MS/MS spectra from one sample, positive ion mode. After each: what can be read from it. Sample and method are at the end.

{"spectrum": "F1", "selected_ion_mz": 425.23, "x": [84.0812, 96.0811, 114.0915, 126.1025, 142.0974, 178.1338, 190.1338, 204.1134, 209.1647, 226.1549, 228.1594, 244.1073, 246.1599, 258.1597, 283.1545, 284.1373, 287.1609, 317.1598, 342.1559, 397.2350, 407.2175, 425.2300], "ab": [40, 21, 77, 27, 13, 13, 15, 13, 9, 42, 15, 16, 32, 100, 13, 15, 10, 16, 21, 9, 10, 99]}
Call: Low-mass fragments fit 142.0974 C6H12N3O+, 114.0915 C6H12NO+, 96.0811 C6H10N+, 84.0812 C5H10N+. It comes off at 175 s.

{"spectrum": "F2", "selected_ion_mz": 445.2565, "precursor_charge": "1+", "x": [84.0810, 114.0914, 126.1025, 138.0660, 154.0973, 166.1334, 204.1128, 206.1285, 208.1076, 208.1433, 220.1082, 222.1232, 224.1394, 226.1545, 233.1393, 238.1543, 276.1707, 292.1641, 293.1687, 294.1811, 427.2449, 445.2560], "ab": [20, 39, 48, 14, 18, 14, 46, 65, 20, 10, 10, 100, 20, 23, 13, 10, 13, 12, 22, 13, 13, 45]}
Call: Low-mass fragments fit 166.1334 C9H16N3+, 154.0973 C7H12N3O+, 138.0660 C6H8N3O+, 114.0914 C6H12NO+, 84.0810 C5H10N+. It comes off at 176 s.

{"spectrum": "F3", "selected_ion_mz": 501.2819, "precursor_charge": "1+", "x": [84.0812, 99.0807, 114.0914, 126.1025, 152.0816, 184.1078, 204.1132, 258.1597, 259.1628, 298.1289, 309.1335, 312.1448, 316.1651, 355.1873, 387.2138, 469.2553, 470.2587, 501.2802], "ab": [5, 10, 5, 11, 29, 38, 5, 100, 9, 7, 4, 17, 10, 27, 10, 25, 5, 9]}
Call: Low-mass fragments fit 152.0816 C7H10N3O+, 114.0914 C6H12NO+, 99.0807 C6H11O+, 84.0812 C5H10N+. It comes off at 176 s.

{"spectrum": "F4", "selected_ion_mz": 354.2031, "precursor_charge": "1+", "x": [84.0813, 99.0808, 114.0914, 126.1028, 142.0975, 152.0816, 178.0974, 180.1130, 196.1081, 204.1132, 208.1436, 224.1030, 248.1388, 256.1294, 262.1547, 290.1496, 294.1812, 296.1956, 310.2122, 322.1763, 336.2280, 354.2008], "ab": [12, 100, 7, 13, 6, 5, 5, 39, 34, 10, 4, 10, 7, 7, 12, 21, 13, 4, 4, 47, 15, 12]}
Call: Low-mass fragments fit 152.0816 C7H10N3O+, 142.0975 C6H12N3O+, 114.0914 C6H12NO+, 99.0808 C6H11O+, 84.0813 C5H10N+. It comes off at 177 s.

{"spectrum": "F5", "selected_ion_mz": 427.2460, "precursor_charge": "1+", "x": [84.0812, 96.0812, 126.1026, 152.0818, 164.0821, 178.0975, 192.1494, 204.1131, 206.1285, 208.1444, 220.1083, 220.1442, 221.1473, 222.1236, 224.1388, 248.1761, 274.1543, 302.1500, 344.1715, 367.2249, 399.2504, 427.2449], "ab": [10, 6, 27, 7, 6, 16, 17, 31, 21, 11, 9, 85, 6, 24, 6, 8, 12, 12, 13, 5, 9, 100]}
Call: Low-mass fragments fit 152.0818 C7H10N3O+, 96.0812 C6H10N+, 84.0812 C5H10N+. It comes off at 177 s.

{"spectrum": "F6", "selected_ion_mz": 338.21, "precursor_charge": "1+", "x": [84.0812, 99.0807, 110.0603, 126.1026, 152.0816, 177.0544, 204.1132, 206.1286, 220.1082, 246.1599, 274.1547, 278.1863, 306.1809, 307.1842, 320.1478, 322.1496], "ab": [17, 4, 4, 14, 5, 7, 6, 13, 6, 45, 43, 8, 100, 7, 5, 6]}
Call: Low-mass fragments fit 84.0812 C5H10N+. It comes off at 177 s.

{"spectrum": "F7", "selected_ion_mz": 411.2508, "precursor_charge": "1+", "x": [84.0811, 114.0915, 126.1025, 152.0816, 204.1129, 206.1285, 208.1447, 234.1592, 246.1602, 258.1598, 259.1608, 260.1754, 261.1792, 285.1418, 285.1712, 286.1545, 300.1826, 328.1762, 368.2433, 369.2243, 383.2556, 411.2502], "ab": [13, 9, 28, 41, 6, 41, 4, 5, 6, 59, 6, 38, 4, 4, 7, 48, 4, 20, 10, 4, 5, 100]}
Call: Possibly a dimer of the ion at 206.1285. Low-mass fragments fit 152.0816 C7H10N3O+, 114.0915 C6H12NO+, 84.0811 C5H10N+. It comes off at 178 s.

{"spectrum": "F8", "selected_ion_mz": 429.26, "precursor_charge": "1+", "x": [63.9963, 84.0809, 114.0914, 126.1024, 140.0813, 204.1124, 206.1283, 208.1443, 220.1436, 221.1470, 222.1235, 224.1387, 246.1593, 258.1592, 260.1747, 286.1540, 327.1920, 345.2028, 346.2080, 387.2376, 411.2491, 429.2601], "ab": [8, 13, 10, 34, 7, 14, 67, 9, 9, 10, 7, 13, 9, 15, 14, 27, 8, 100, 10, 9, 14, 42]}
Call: Low-mass fragments fit 140.0813 C6H10N3O+, 114.0914 C6H12NO+, 84.0809 C5H10N+. It comes off at 178 s.

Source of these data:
Organism or sample type: Euphorbiaceae
MS platform: Q-Exactive Plus
Preparation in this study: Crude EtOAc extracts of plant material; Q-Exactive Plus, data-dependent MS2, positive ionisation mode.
Material: plant crude extract
Method: Q-Exactive Plus, ddMS2, positive mode
Setting: New Caledonia
Extract: ethyl acetate
Project: New Caledonian Euphorbiaceae part1
